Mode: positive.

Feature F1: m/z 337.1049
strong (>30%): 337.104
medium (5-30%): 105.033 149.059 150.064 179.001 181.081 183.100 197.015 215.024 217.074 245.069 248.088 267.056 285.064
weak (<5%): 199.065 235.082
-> Tentative composition C18H18NaO5+. This scan alone may not settle the call. Eluted at 1.1 min.

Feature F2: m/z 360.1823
strong (>30%): 105.034 [C7H5O+] 163.076 [C10H11O2+]
medium (5-30%): 139.039 [C7H7O3+] 164.079
weak (<5%): 149.059 [C9H9O2+]
-> Tentatively Di(propylene glycol) dibenzoate, CC(COCC(C)OC(=O)c1ccccc1)OC(=O)c1ccccc1 (C20H22O5, [M+NH4]+). Likely class: Benzene and substituted derivatives. Eluted at 1.8 min.
Ranked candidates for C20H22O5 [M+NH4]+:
- Di(propylene glycol) dibenzoate, CC(COCC(C)OC(=O)c1ccccc1)OC(=O)c1ccccc1, p=63%
- 2-(2-benzoyloxypropoxy)propyl benzoate, CC(COC(=O)c1ccccc1)OCC(C)OC(=O)c1ccccc1, p=14%
- 2-(1-benzoyloxypropan-2-yloxy)propyl benzoate, CC(COC(=O)c1ccccc1)OC(C)COC(=O)c1ccccc1, p=6%
- 3-(3-benzoyloxypropoxy)propyl benzoate, O=C(OCCCOCCCOC(=O)c1ccccc1)c1ccccc1, p=4%
- none of these, p=13%

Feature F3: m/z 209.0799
strong (>30%): 105.035 [C7H5O+] 149.061 [C9H9O2+ (C2H4O2 lost)]
medium (5-30%): 77.040 [C6H5+] 79.058 95.051 [C6H7O+] 99.042 109.067 149.097 151.061 181.052
weak (<5%): 135.082 [C9H11O+ (C2H2O3 lost)] 209.079 [C11H13O4+ (precursor)]
-> Ion C11H13O4+, likely [M+H]+ of C11H12O4; structure open. This scan alone may not settle the call. Eluted at 2.7 min.

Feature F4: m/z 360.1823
strong (>30%): 105.035 [C7H5O+] 163.076 [C10H11O2+] 181.050 [C9H9O4+]
medium (5-30%): 149.062 [C9H9O2+] 153.055 [C8H9O3+] 164.077 182.054 185.082 [C9H13O4+]
weak (<5%): 140.047 154.060
-> Tentatively Di(propylene glycol) dibenzoate, CC(COCC(C)OC(=O)c1ccccc1)OC(=O)c1ccccc1 (C20H22O5, [M+NH4]+). Likely class: Benzene and substituted derivatives. Eluted at 2.4 min.
Ranked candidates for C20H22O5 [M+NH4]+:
- Di(propylene glycol) dibenzoate, CC(COCC(C)OC(=O)c1ccccc1)OC(=O)c1ccccc1, p=58%
- 2-(2-benzoyloxypropoxy)propyl benzoate, CC(COC(=O)c1ccccc1)OCC(C)OC(=O)c1ccccc1, p=14%
- 2-(1-benzoyloxypropan-2-yloxy)propyl benzoate, CC(COC(=O)c1ccccc1)OC(C)COC(=O)c1ccccc1, p=6%
- 3-(3-benzoyloxypropoxy)propyl benzoate, O=C(OCCCOCCCOC(=O)c1ccccc1)c1ccccc1, p=4%
- none of these, p=18%

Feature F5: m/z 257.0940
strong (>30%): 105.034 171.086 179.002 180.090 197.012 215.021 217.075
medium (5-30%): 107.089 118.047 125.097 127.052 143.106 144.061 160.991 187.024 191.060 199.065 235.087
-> Likely metal adduct ion. Eluted at 1.0 min.

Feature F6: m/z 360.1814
strong (>30%): 105.033 [C7H5O+] 163.075 [C10H11O2+]
medium (5-30%): 106.038 149.058 164.078 285.066
-> Tentatively Di(propylene glycol) dibenzoate, CC(COCC(C)OC(=O)c1ccccc1)OC(=O)c1ccccc1 (C20H22O5, [M+NH4]+). Likely class: Benzene and substituted derivatives. Eluted at 1.2 min.
Ranked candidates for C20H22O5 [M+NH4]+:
- Di(propylene glycol) dibenzoate, CC(COCC(C)OC(=O)c1ccccc1)OC(=O)c1ccccc1, p=62%
- 2-(2-benzoyloxypropoxy)propyl benzoate, CC(COC(=O)c1ccccc1)OCC(C)OC(=O)c1ccccc1, p=14%
- 2-(1-benzoyloxypropan-2-yloxy)propyl benzoate, CC(COC(=O)c1ccccc1)OC(C)COC(=O)c1ccccc1, p=6%
- 3-(3-benzoyloxypropoxy)propyl benzoate, O=C(OCCCOCCCOC(=O)c1ccccc1)c1ccccc1, p=4%
- none of these, p=14%

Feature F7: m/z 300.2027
strong (>30%): 89.061 [C4H9O2+ (*CCOCCO)] 133.087 [C6H13O3+ (*CCOCCOCCO)] 137.060 [C8H9O2+]
medium (5-30%): 138.064 283.177 [C12H27O7+ (NH3 lost)]
weak (<5%): 122.034
-> Likely Hexaethylene glycol, OCCOCCOCCOCCOCCOCCO (C12H26O7, [M+NH4]+). Likely class: Organooxygen compounds. Eluted at 2.2 min.
Ranked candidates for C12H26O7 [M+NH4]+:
- Hexaethylene glycol, OCCOCCOCCOCCOCCOCCO, p=84%
- none of these, p=16%

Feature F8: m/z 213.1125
strong (>30%): 105.035 [C7H5O+] 149.061 [C9H9O2+ (C2H8O2 lost)] 167.071 [C9H11O3+ (C2H6O lost)]
medium (5-30%): 77.041 91.057 95.049 [C6H7O+] 105.072 106.037 107.049 [C7H7O+] 122.038 135.079 [C9H11O+ (C2H6O3 lost)] 150.065
weak (<5%): 79.057 99.044 [C5H7O2+] 115.052 168.074
-> Ion C11H17O4+, likely [M+H]+ of C11H16O4; structure open. Eluted at 2.5 min.
Ranked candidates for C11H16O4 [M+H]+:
- 4-(3-hydroxypropyl)-2,6-dimethoxyphenol, COc1cc(CCCO)cc(OC)c1O, p=11%
- 2-[2-hydroxyethoxy(phenyl)methoxy]ethanol, OCCOC(OCCO)c1ccccc1, p=4%
- none of these, p=85%

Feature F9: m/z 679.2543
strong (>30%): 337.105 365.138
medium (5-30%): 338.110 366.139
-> Tentative formulas, best first: C40H39O10+ (96% of fragment height). Eluted at 2.0 min.

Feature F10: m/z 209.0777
strong (>30%): 105.034 [C7H5O+] 149.060 [C9H9O2+ (H5NaO2 lost)]
medium (5-30%): 77.040 [C6H5+] 95.050 [C6H7O+] 167.070
weak (<5%): 106.042 151.037 [C6H8NaO3+ (C3H6O lost)]
-> Tentative composition C9H14NaO4+. This scan alone may not settle the call. Eluted at 0.9 min.

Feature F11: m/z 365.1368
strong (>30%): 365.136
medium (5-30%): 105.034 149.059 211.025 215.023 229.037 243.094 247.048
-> The ion is C20H22NaO5+. This ion alone may not settle the call. Eluted at 1.4 min.

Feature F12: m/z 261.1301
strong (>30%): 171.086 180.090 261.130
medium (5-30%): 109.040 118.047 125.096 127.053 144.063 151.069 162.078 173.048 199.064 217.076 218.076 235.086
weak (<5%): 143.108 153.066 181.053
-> Tentative composition C10H22NaO6+. This ion alone may not settle the call. Eluted at 1.0 min.

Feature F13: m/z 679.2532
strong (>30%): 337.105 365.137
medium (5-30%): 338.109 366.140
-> Tentative formulas, best first: C40H39O10+ (100% of fragment height). Eluted at 1.4 min.

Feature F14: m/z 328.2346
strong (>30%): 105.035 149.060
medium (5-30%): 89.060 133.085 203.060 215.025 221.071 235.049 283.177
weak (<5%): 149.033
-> Low-mass fragments fit 89.060 C4H9O2+. Eluted at 2.2 min.

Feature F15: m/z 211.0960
strong (>30%): 105.034 [C7H5O+ benzoyl] 149.060 [C9H9O2+ (*CCOC(=O)c1ccccc1)]
medium (5-30%): 77.040 [C6H5+ phenyl] 95.050 [C6H7O+] 106.036 150.064
-> Likely 2-(2-Hydroxyethoxy)ethyl benzoate, O=C(OCCOCCO)c1ccccc1 (C11H14O4, [M+H]+). Likely class: Benzene and substituted derivatives. Eluted at 1.2 min.
Ranked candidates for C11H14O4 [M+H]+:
- 2-(2-Hydroxyethoxy)ethyl benzoate, O=C(OCCOCCO)c1ccccc1, p=75%
- none of these, p=25%

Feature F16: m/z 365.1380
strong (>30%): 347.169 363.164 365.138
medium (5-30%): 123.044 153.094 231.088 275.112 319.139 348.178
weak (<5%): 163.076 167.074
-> The ion is C20H22NaO5+. This ion alone may not settle the call. Much of the strong signal is not assigned to this ion. Eluted at 2.6 min.

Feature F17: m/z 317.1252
strong (>30%): 105.035 [C7H5O+] 149.061 [C9H9O2+] 182.058 194.058 197.081 [C10H13O4+]
medium (5-30%): 150.064 152.048 166.063 167.072 [C9H11O3+] 178.063 179.035 181.086 [C10H13O3+] 183.064 192.079 195.064 209.082 [C11H13O4+] 235.099 [C13H15O4+ (CH6O4 lost)] 263.093 [C14H15O5+ (3 H2O lost)]
-> Ion C14H21O8+, likely [M+H]+ of C14H20O8; structure open. This scan alone may not settle the call. Eluted at 2.5 min.

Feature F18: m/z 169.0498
strong (>30%): 111.008 [C5H3O3+ (C3H6O lost)] 126.031
medium (5-30%): 68.999 96.022 124.016 141.054 [C7H9O3+ (CO lost)]
weak (<5%): 84.961 109.029 [C6H5O2+ (C2H4O2 lost)] 112.009
-> Tentatively 2,6-Dimethoxyquinone, COC1=CC(=O)C=C(OC)C1=O (C8H8O4, [M+H]+). Likely class: Organooxygen compounds. Eluted at 1.9 min.
Ranked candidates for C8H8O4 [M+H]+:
- 2,6-Dimethoxyquinone, COC1=CC(=O)C=C(OC)C1=O, p=60%
- 2,5-Dimethoxy-1,4-benzoquinone, COC1=CC(=O)C(OC)=CC1=O, p=14%
- 4,5-dimethoxycyclohexa-3,5-diene-1,2-dione, COC1=CC(=O)C(=O)C=C1OC, p=5%
- 3,5-dimethoxycyclohexa-3,5-diene-1,2-dione, COC1=CC(=O)C(=O)C(OC)=C1, p=4%
- none of these, p=17%

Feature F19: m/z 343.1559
strong (>30%): 105.034 [C7H5O+] 163.076 [C10H11O2+]
medium (5-30%): 106.038 153.054 [C8H9O3+] 164.080 185.083 [C9H13O4+]
-> Tentatively Di(propylene glycol) dibenzoate, CC(COCC(C)OC(=O)c1ccccc1)OC(=O)c1ccccc1 (C20H22O5, [M+H]+). Likely class: Benzene and substituted derivatives. Eluted at 2.5 min.
Ranked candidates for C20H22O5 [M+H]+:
- Di(propylene glycol) dibenzoate, CC(COCC(C)OC(=O)c1ccccc1)OC(=O)c1ccccc1, p=59%
- 2-(2-benzoyloxypropoxy)propyl benzoate, CC(COC(=O)c1ccccc1)OCC(C)OC(=O)c1ccccc1, p=11%
- 3-(3-benzoyloxypropoxy)propyl benzoate, O=C(OCCCOCCCOC(=O)c1ccccc1)c1ccccc1, p=10%
- 2-(1-benzoyloxypropan-2-yloxy)propyl benzoate, CC(COC(=O)c1ccccc1)OC(C)COC(=O)c1ccccc1, p=9%
- none of these, p=11%

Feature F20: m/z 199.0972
strong (>30%): 95.050 [C6H7O+] 151.040 [C8H7O3+ (C2H8O lost)]
medium (5-30%): 91.055 [C7H7+] 93.070 [C7H9+] 97.065 [C6H9O+] 99.044 [C5H7O2+] 105.044 107.087 [C8H11+ (C2H4O4 lost)] 117.070 [C9H9+ (CH6O4 lost)] 135.081 [C9H11O+ (CH2O2 + H2O lost)] 149.061 [C9H9O2+ (CH6O2 lost)] 152.044 153.052 153.089
weak (<5%): 96.052 105.070 [C8H9+ (C2H6O4 lost)] 108.023 181.088 [C10H13O3+ (H2O lost)]
-> Ion C10H15O4+, likely [M+H]+ of C10H14O4; structure open. Eluted at 2.3 min.

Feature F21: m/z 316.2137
strong (>30%): 105.034 [C7H5O+] 149.060 [C9H9O2+]
medium (5-30%): 102.092 [C5H12NO+] 123.117 [C9H15+] 150.064
-> Ion C16H30NO5+, likely [M+H]+ of C16H29NO5; structure open. This scan alone may not settle the call. Eluted at 2.4 min.

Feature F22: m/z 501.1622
strong (>30%): 501.162 [C20H30NaO13+ (precursor)]
medium (5-30%): 185.081 [C9H13O4+]
weak (<5%): 153.055 [C8H9O3+] 154.060 170.057 186.086 201.010 209.079 219.018 223.057 259.067 [C7H15O10+] 268.071 313.057 317.088 369.120 403.096 411.130 471.114 [C18H24NaO13+ (C2H6 lost)]
-> Tentatively Kelampayoside A, COc1cc(OC2OC(COC3OCC(O)(CO)C3O)C(O)C(O)C2O)cc(OC)c1OC or a related isomer (C20H30O13, [M+Na]+). This scan alone may not settle the call. Eluted at 2.5 min.

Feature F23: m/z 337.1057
strong (>30%): 337.105 [C18H18NaO5+ (precursor)]
medium (5-30%): 105.034 [C7H5O+ benzoyl] 139.038 197.016 215.023 335.177
weak (<5%): 149.061 [C9H9O2+ (*CCOC(=O)c1ccccc1)]
-> Likely Diethylene glycol dibenzoate, O=C(OCCOCCOC(=O)c1ccccc1)c1ccccc1 (C18H18O5, [M+Na]+). This scan alone may not settle the call. Eluted at 1.6 min.
Ranked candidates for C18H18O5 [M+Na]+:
- Diethylene glycol dibenzoate, O=C(OCCOCCOC(=O)c1ccccc1)c1ccccc1, p=76%
- none of these, p=24%

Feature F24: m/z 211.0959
strong (>30%): 105.034 [C7H5O+ benzoyl] 149.060 [C9H9O2+ (*CCOC(=O)c1ccccc1)]
medium (5-30%): 77.040 [C6H5+ phenyl] 95.052 96.046 150.064
-> Likely 2-(2-Hydroxyethoxy)ethyl benzoate, O=C(OCCOCCO)c1ccccc1 (C11H14O4, [M+H]+). Likely class: Benzene and substituted derivatives. Eluted at 1.7 min.
Ranked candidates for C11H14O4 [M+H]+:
- 2-(2-Hydroxyethoxy)ethyl benzoate, O=C(OCCOCCO)c1ccccc1, p=74%
- none of these, p=26%

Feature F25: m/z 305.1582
strong (>30%): 305.158 [C12H26NaO7+ (precursor)]
medium (5-30%): 137.060 [C8H9O2+]
weak (<5%): 122.037 138.064
-> Likely Hexaethylene glycol, OCCOCCOCCOCCOCCOCCO (C12H26O7, [M+Na]+). This ion alone may not settle the call. Eluted at 2.2 min.

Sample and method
Organism or sample type: Homo sapiens
Instrument: maXis
Preparation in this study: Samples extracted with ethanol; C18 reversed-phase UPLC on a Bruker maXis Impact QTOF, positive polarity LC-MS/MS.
Method: C18 RP-UPLC maXis Impact positive mode
Clinical group: healthy late preterm infant
Material: oral cavity swab
